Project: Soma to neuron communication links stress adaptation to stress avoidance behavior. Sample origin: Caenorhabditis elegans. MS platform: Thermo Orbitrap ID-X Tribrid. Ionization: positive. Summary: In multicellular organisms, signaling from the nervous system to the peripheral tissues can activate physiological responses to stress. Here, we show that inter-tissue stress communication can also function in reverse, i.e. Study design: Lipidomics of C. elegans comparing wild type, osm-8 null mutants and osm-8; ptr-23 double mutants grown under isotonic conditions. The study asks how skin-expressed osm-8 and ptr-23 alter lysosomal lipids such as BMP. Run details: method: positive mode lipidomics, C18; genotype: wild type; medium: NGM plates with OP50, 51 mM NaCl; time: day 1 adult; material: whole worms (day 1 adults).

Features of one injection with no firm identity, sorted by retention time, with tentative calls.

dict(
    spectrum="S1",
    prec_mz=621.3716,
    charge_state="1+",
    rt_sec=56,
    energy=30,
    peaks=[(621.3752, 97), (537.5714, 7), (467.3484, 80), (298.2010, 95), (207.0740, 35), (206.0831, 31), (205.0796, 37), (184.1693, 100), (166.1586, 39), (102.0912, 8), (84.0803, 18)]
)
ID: Small ions: 166.1586 C11H20N+, 102.0912 C5H12NO+, 84.0803 C5H10N+. Often a marker: 84.0803 (lysine or pipecolate immonium); isomers are possible. Candidate ion formulas, none certain: C31H54N2NaO9+ 0.09.

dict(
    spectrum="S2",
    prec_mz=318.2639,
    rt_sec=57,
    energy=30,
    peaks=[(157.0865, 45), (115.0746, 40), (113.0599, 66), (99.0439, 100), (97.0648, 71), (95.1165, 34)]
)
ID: Ion formula probably C17H36NO4+. This ion alone may not settle the call. The spectrum may be mixed.
Annotated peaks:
- m/z 157.0865 C8H13O3+
- m/z 115.0746 C6H11O2+
- m/z 113.0599 C6H9O2+
- m/z 99.0439 C5H7O2+
- m/z 97.0648 C6H9O+

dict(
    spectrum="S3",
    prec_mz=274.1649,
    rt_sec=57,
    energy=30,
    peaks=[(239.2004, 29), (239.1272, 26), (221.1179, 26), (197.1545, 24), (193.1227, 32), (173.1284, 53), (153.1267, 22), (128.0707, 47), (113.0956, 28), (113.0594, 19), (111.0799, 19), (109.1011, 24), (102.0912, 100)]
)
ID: Ion formula probably C13H24NO5+. A better scan would help confirm this. The spectrum may be mixed.
Annotated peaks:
- m/z 239.1272 C13H19O4+
- m/z 193.1227 C12H17O2+
- m/z 153.1267 C10H17O+
- m/z 128.0707 C6H10NO2+
- m/z 113.0956 C7H13O+
- m/z 113.0594 C6H9O2+
- m/z 111.0799 C7H11O+
- m/z 109.1011 C8H13+
- m/z 102.0912 C5H12NO+

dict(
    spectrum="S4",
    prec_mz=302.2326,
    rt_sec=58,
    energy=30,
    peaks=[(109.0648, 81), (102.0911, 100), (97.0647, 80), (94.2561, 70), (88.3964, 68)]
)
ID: Ion formula probably C16H32NO4+. The spectrum may be mixed.
Candidates, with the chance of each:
- COC1C(O)CCC2(CO2)C1C1(C)OC1CCC(C)C as [M+NH4]+: 0.09
- COCCOCC1(CNCC2CCCC2)CC(O)C(O)C1 as [M+H]+: 0.05
- something else: 0.86
Annotated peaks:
- m/z 109.0648 C7H9O+
- m/z 102.0911 C5H12NO+
- m/z 97.0647 C6H9O+

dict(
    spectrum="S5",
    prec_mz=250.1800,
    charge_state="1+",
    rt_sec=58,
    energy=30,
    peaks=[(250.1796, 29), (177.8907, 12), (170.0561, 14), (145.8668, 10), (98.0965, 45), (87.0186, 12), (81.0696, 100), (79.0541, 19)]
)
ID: Small ions: 98.0965 C6H12N+, 81.0696 C6H9+, 79.0541 C6H7+.

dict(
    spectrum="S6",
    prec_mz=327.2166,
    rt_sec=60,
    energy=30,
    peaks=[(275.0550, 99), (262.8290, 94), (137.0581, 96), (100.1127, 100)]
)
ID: Ion formula probably C18H31O5+. This ion alone may not settle the call. Some main peaks are unassigned, so the spectrum may be mixed. The spectrum may be mixed.

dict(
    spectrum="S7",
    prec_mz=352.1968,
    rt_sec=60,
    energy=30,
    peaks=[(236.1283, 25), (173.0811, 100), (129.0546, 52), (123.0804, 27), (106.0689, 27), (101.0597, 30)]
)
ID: Ion formula probably C15H30NO8+. This ion alone may not settle the call. The spectrum may be mixed.
Annotated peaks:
- m/z 236.1283 C13H18NO3+
- m/z 173.0811 C8H13O4+
- m/z 129.0546 C6H9O3+
- m/z 123.0804 C8H11O+
- m/z 101.0597 C5H9O2+

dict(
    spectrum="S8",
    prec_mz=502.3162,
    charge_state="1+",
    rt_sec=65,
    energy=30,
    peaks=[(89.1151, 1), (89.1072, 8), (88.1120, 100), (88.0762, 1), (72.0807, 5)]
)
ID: Small ions: 89.1072 C4H13N2+, 88.1120 C5H14N+.

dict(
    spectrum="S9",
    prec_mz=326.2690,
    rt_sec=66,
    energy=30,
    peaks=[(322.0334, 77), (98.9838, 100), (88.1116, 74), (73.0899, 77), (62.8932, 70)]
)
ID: Ion formula probably C19H36NO3+. This ion alone may not settle the call. Some main peaks are unassigned, so the spectrum may be mixed.

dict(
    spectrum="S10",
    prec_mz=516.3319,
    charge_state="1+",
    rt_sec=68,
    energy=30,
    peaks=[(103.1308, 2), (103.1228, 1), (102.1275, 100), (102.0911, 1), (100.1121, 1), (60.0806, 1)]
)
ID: Small ions: 102.1275 C6H16N+. Candidate ion formulas, none certain: C30H46NO6+ 0.90.

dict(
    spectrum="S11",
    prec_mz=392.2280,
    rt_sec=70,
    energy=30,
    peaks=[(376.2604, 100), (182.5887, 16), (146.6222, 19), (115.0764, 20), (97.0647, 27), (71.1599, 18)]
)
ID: Ion formula probably C18H34NO8+. A better scan would help confirm this. Some main peaks are unassigned, so the spectrum may be mixed.

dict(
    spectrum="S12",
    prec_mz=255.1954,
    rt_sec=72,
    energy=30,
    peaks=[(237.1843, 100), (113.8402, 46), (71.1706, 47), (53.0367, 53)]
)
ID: Composition C15H27O3+; not identified further. Some main peaks are unassigned, so the spectrum may be mixed.

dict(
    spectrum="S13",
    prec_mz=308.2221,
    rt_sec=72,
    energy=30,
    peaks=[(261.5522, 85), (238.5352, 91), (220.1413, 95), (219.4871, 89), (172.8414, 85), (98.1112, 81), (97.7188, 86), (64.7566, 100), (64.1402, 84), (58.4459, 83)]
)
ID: Ion formula probably C18H30NO3+. This ion alone may not settle the call. Some main peaks are unassigned, so the spectrum may be mixed.

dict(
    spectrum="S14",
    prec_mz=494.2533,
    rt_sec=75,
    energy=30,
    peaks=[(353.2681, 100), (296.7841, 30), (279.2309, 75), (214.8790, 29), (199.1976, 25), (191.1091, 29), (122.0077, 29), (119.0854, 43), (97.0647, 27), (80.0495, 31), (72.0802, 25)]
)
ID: Small ions: 119.0854 C9H11+, 97.0647 C6H9O+, 80.0495 C5H6N+, 72.0802 C4H10N+.

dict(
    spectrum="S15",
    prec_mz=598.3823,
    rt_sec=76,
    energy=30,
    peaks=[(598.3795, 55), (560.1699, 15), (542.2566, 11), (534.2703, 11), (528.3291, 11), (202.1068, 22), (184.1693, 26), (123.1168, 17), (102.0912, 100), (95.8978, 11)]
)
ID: Small ions: 123.1168 C9H15+, 102.0912 C5H12NO+. Candidate ion formulas, none certain: C32H53N3NaO6+ 0.17. The spectrum may be mixed.
